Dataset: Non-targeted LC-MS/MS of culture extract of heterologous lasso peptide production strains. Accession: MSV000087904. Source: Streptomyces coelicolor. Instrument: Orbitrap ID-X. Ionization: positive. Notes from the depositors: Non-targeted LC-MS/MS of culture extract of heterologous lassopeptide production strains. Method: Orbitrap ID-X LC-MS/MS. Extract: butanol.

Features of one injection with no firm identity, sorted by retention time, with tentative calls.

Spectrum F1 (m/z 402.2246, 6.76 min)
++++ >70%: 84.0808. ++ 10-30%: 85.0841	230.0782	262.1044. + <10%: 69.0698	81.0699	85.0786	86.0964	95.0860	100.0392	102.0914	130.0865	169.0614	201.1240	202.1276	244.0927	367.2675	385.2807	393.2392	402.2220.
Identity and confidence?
By mass alone: 169.0614 C7H9N2O3+, 130.0865 C6H12NO2+, 102.0914 C5H12NO+, 100.0392 C4H6NO2+, 86.0964 C5H12N+, 84.0808 C5H10N+, 81.0699 C6H9+, 69.0698 C5H9+. Commonly read as 84.0808 (lysine or pipecolate immonium), though other structures fit. Ranked ion formulas (unconfirmed): C18H32N3O7+ 0.14.

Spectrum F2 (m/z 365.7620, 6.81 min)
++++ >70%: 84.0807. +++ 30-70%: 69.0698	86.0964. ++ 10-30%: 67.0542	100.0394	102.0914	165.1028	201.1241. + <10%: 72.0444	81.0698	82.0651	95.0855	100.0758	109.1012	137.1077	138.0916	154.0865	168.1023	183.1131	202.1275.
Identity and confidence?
By mass alone: 165.1028 C9H13N2O+, 154.0865 C8H12NO2+, 138.0916 C8H12NO+, 102.0914 C5H12NO+, 100.0394 C4H6NO2+, 95.0855 C7H11+, 86.0964 C5H12N+, 84.0807 C5H10N+, 72.0444 C3H6NO+, 69.0698 C5H9+, 67.0542 C5H7+. Commonly read as 86.0964 (leucine or isoleucine immonium), 84.0807 (lysine or pipecolate immonium), though other structures fit.

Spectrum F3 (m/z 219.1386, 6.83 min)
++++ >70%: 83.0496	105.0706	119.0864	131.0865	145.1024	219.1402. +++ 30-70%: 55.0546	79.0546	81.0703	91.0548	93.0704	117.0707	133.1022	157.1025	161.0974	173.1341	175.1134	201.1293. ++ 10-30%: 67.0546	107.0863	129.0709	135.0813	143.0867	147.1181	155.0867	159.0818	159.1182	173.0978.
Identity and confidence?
Neutral losses: C2H4O2 to 159.1182. By mass alone: 107.0863 C8H11+, 105.0706 C8H9+, 93.0704 C7H9+, 91.0548 C7H7+, 83.0496 C5H7O+, 81.0703 C6H9+, 79.0546 C6H7+, 67.0546 C5H7+, 55.0546 C4H7+. Commonly read as 91.0548 (benzyl or tropylium), though other structures fit.

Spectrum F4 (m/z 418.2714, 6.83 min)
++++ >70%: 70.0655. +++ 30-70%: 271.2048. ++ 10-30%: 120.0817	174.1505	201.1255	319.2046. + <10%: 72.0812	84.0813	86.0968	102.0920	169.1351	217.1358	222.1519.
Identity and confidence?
By mass alone: 102.0920 C5H12NO+, 84.0813 C5H10N+, 72.0812 C4H10N+, 70.0655 C4H8N+. Commonly read as 70.0655 (proline immonium), though other structures fit.

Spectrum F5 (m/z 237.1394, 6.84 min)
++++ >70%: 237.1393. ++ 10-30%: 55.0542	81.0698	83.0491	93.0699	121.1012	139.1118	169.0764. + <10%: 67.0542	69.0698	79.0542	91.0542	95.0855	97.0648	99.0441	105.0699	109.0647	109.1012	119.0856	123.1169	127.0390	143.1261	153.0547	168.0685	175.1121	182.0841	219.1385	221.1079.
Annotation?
Neutral losses: C5H8 to 169.0764. By mass alone: 123.1169 C9H15+, 121.1012 C9H13+, 119.0856 C9H11+, 109.1012 C8H13+, 105.0699 C8H9+, 95.0855 C7H11+, 93.0699 C7H9+, 91.0542 C7H7+, 81.0698 C6H9+, 79.0542 C6H7+, 69.0698 C5H9+, 67.0542 C5H7+, 55.0542 C4H7+. Commonly read as 91.0542 (benzyl or tropylium), though other structures fit.

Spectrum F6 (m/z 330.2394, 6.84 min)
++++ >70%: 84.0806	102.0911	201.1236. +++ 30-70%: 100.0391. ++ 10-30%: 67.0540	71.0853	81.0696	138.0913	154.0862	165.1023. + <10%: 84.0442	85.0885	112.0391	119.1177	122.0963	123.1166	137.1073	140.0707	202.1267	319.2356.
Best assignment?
Tentative composition C16H32N3O4+.
Assigned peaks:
- 67.0540 C5H7+
- 71.0853 C5H11+
- 81.0696 C6H9+
- 84.0442 C4H6NO+
- 84.0806 C5H10N+
- 100.0391 C4H6NO2+
- 102.0911 C5H12NO+
- 112.0391 C5H6NO2+
- 119.1177 C5H15N2O+
- 122.0963 C8H12N+
- 123.1166 C9H15+
- 137.1073 C8H13N2+ loss of C8H19NO4
- 138.0913 C8H12NO+ loss of C8H20N2O3
- 140.0707 C7H10NO2+ loss of C9H22N2O2
- 154.0862 C8H12NO2+ loss of C8H20N2O2
- 165.1023 C9H13N2O+ loss of C7H19NO3
- 201.1236 C9H17N2O3+ loss of C7H15NO

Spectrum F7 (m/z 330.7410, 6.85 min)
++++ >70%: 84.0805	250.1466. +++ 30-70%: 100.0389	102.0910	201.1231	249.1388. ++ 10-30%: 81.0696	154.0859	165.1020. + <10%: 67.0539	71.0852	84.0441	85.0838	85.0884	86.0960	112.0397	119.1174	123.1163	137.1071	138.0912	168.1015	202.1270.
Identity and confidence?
By mass alone: 123.1163 C9H15+, 119.1174 C5H15N2O+, 100.0389 C4H6NO2+, 84.0805 C5H10N+, 84.0441 C4H6NO+, 81.0696 C6H9+, 71.0852 C5H11+, 67.0539 C5H7+. Commonly read as 84.0805 (lysine or pipecolate immonium), though other structures fit.

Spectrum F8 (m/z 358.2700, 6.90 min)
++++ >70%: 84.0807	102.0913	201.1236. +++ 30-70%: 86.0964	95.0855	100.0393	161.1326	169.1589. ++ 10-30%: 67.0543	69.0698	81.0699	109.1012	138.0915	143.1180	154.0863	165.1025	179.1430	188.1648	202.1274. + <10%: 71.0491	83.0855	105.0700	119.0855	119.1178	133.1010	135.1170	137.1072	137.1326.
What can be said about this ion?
By mass alone: 169.1589 C11H21O+, 161.1326 C12H17+, 154.0863 C8H12NO2+, 143.1180 C7H15N2O+, 138.0915 C8H12NO+, 137.1326 C10H17+, 137.1072 C8H13N2+, 135.1170 C10H15+, 133.1010 C10H13+, 119.1178 C5H15N2O+, 119.0855 C9H11+, 109.1012 C8H13+, 105.0700 C8H9+, 102.0913 C5H12NO+, 100.0393 C4H6NO2+, 95.0855 C7H11+, 86.0964 C5H12N+, 84.0807 C5H10N+, 83.0855 C6H11+, 81.0699 C6H9+, 71.0491 C4H7O+, 69.0698 C5H9+, 67.0543 C5H7+. Commonly read as 86.0964 (leucine or isoleucine immonium), 84.0807 (lysine or pipecolate immonium), though other structures fit. Ranked ion formulas (unconfirmed): C18H36N3O4+ 0.37.

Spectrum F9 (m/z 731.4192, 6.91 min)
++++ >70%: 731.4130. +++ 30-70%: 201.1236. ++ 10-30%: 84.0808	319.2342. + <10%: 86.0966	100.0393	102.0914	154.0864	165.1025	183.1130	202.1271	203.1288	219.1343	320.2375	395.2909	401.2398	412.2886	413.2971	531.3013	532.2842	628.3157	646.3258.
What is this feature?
By mass alone: 165.1025 C9H13N2O+, 154.0864 C8H12NO2+, 102.0914 C5H12NO+, 100.0393 C4H6NO2+, 84.0808 C5H10N+. Commonly read as 84.0808 (lysine or pipecolate immonium), though other structures fit.

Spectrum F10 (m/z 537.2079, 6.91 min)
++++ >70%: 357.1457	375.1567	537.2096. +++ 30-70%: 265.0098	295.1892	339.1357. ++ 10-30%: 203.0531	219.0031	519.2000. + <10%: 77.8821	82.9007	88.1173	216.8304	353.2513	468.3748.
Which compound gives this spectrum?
No annotation.

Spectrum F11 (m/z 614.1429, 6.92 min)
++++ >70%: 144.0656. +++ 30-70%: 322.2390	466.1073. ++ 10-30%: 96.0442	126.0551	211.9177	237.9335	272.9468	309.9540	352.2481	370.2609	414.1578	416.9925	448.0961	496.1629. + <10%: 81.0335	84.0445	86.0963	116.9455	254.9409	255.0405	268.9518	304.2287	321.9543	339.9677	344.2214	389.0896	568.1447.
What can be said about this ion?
By mass alone: 144.0656 C6H10NO3+, 126.0551 C6H8NO2+, 96.0442 C5H6NO+, 86.0963 C5H12N+, 84.0445 C4H6NO+, 81.0335 C5H5O+.

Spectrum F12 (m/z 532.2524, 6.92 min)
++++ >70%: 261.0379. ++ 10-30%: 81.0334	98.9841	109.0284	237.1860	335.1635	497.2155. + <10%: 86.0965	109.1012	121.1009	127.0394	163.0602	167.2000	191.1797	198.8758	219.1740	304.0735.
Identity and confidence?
Neutral losses: H2O + NH3 to 497.2155. Ranked ion formulas (unconfirmed): C26H39NNaO9+ 0.52. If right, neutral C26H39NO9, [M+Na]+. If C26H39NNaO9+: peaks explained: 261.0379 C11H10NaO6+, 237.1860 C15H25O2+, 219.1740 C15H23O+, 191.1797 C14H23+, 163.0602 C6H11O5+, 127.0394 C6H7O3+, 121.1009 C9H13+, 109.1012 C8H13+, 109.0284 C6H5O2+, 86.0965 C5H12N+, 81.0334 C5H5O+.

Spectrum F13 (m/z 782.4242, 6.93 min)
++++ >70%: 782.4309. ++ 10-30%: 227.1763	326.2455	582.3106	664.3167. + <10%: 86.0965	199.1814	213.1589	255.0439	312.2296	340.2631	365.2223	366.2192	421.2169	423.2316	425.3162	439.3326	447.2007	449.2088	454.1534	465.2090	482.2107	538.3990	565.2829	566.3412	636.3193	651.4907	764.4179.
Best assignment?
By mass alone: 86.0965 C5H12N+. Commonly read as 86.0965 (leucine or isoleucine immonium), though other structures fit.

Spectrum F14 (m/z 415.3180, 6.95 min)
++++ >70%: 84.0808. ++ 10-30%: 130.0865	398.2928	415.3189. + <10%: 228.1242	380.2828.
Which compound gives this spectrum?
Likely formula C22H42N2O5 ([M+H]+, ion C22H43N2O5+).
Assigned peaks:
- 84.0808 C5H10N+
- 130.0865 C6H12NO2+
- 415.3189 C22H43N2O5+ (precursor)

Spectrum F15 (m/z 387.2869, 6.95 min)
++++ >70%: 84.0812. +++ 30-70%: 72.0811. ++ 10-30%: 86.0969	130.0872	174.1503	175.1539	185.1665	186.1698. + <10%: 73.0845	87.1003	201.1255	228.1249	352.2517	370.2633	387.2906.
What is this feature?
Likely formula C20H38N2O5 ([M+H]+, ion C20H39N2O5+).
Assigned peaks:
- 72.0811 C4H10N+
- 84.0812 C5H10N+
- 86.0969 C5H12N+
- 130.0872 C6H12NO2+
Possible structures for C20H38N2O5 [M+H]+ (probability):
- NCCCCC(NC(=O)CCCCCCCCCCCCC(=O)O)C(=O)O (in silico), p=11%
- something else, p=89%
